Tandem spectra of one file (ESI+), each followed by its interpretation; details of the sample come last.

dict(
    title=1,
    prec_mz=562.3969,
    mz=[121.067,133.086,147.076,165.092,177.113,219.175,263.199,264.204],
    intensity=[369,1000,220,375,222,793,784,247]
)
Low-mass fragments fit 165.092 C10H13O2+, 147.076 C5H11N2O3+, 133.086 C6H13O3+. Elutes at 6.4 min.

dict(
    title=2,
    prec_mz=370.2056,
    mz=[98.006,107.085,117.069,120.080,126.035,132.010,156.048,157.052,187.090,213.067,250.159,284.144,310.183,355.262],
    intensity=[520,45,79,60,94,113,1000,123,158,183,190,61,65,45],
    assignment=["C4H4NS+","C8H11+","C9H9+","C8H10N+","","C4H6NO2S+","C7H10NOS+","","","","C18H20N+","","C17H28NO2S+ (C2H4O2 lost)",""]
)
Ion C19H32NO4S+, likely [M+H]+ of C19H31NO4S; structure open. This scan alone may not settle the call. Confidence 0.75. Elutes at 5.2 min.

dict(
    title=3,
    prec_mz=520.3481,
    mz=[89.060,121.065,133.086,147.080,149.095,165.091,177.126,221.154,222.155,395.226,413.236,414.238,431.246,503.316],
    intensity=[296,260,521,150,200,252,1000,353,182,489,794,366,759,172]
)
Tentative composition C26H50NO9+. This scan alone may not settle the call. Elutes at 5.5 min.

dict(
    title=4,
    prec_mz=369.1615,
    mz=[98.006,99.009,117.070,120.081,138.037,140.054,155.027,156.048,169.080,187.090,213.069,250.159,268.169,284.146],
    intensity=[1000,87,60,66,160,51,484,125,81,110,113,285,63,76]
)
Low-mass fragments fit 120.081 C8H10N+, 117.070 C9H9+. Elutes at 5.3 min.

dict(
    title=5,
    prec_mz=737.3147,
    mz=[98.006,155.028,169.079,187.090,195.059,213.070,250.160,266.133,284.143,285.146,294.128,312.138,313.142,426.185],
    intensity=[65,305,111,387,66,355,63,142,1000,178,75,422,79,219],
    assignment=["C4H4NS+","C6H7N2OS+","C8H13N2S+","C8H15N2OS+","C9H11N2OS+","","","C13H20N3OS+","","","","","",""]
)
[M+H]+ of C37H48N6O6S2; best candidate, uncertain: Hydroxy Ritonavir, CC(C)C(NC(=O)N(C)Cc1csc(C(C)(C)O)n1)C(=O)NC(Cc1ccccc1)CC(O)C(Cc1ccccc1)NC(=O)OCc1cncs1. Class: Carboxylic acids and derivatives. Confidence 0.67. Elutes at 5.3 min.
Ranked candidates for C37H48N6O6S2 [M+H]+: Hydroxy Ritonavir, CC(C)C(NC(=O)N(C)Cc1csc(C(C)(C)O)n1)C(=O)NC(Cc1ccccc1)CC(O)C(Cc1ccccc1)NC(=O)OCc1cncs1, p=67% | other, p=33%

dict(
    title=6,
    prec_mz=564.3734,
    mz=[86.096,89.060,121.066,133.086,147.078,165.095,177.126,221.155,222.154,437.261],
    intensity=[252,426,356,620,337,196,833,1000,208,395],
    assignment=["","C4H9O2+","C8H9O+","C6H13O3+","","","C12H17O+","","",""]
)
Composition C28H54NO10+; not identified further. Class: Benzene and substituted derivatives. Confidence 0.98. Elutes at 5.5 min.

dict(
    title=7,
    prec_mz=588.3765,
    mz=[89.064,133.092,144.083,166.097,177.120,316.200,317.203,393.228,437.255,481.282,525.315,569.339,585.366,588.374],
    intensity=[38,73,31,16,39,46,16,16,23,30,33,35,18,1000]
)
Low-mass fragments fit 166.097 C8H12N3O+. Elutes at 6.2 min.

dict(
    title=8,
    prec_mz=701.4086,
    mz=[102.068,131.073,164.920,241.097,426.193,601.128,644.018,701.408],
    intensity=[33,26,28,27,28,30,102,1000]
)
Composition C34H62NaO13+; not identified further. This ion alone may not settle the call. Elutes at 5.6 min.

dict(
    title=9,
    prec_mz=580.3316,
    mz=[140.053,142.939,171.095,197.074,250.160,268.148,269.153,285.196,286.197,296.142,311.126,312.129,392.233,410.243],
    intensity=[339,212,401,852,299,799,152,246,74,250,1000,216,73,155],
    assignment=["C7H10NS+","","C8H15N2S+","C9H13N2OS+","","C13H22N3OS+","","C18H25N2O+","","","C17H17N3O3+•","","C24H30N3O2+","C24H32N3O3+"]
)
Tentatively CC(C)c1nc(CN(C)C(=O)NC(C(=O)NC(Cc2ccccc2)CC(O)C(N)Cc2ccccc2)C(C)C)cs1 or a related isomer (C32H45N5O3S, [M+H]+). Class: Carboxylic acids and derivatives. Confidence 0.52. Elutes at 6.0 min.
Ranked candidates for C32H45N5O3S [M+H]+: CC(C)c1nc(CN(C)C(=O)NC(C(=O)NC(Cc2ccccc2)CC(O)C(N)Cc2ccccc2)C(C)C)cs1, p=45% | other, p=55%

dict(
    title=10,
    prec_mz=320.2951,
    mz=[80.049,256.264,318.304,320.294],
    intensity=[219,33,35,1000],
    assignment=["C5H6N+","C16H34NO+ (C5H4 lost)","","C21H38NO+ precursor"]
)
Ion C21H38NO+, likely [M+H]+ of C21H37NO; structure open. Class: Pyridines and derivatives. Confidence 0.71. Elutes at 5.2 min.

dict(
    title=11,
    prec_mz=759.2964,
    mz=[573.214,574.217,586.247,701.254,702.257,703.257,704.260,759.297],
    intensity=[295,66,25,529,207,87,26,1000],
    assignment=["","","","C34H42N6NaO5S2+ (C3H6O lost)","","","","C37H48N6NaO6S2+ precursor"]
)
[M+Na]+ of C37H48N6O6S2; best candidate, uncertain: Hydroxy Ritonavir, CC(C)C(NC(=O)N(C)Cc1csc(C(C)(C)O)n1)C(=O)NC(Cc1ccccc1)CC(O)C(Cc1ccccc1)NC(=O)OCc1cncs1. Class: Carboxylic acids and derivatives. Confidence 0.57. Elutes at 5.3 min.
Ranked candidates for C37H48N6O6S2 [M+Na]+: Hydroxy Ritonavir, CC(C)C(NC(=O)N(C)Cc1csc(C(C)(C)O)n1)C(=O)NC(Cc1ccccc1)CC(O)C(Cc1ccccc1)NC(=O)OCc1cncs1, p=57% | other, p=43%

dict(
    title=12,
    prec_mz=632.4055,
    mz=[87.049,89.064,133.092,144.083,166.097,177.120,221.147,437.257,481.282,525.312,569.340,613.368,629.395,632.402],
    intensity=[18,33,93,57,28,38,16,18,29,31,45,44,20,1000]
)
Low-mass fragments fit 166.097 C8H12N3O+. Elutes at 6.2 min.

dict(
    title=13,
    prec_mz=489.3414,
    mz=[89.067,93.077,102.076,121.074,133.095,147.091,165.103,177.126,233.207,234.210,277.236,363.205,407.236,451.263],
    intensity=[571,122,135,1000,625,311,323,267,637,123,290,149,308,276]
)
Low-mass fragments fit 147.091 C9H11N2+. Elutes at 6.5 min.

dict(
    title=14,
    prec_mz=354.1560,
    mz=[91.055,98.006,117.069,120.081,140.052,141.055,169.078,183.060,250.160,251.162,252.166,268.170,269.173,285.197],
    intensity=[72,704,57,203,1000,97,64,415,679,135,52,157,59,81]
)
Low-mass fragments fit 120.081 C8H10N+, 91.055 C7H7+. Elutes at 5.6 min.

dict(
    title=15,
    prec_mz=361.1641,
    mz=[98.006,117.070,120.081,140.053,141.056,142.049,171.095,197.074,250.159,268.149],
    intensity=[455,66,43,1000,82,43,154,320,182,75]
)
Low-mass fragments fit 117.070 C9H9+. Candidate ion formulas, none certain: C12H29N2O8S+ (score 0.08, explains 64%). Elutes at 6.0 min.

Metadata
Sample origin: Homo sapiens
MS platform: maXis
Preparation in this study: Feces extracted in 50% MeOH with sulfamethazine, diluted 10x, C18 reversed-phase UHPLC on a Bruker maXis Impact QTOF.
Material: feces
Extract: 50% methanol
Clinical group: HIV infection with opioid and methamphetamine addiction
Method: C18 RP-UHPLC, Bruker maXis Impact
Treatment: with buffer
Dataset: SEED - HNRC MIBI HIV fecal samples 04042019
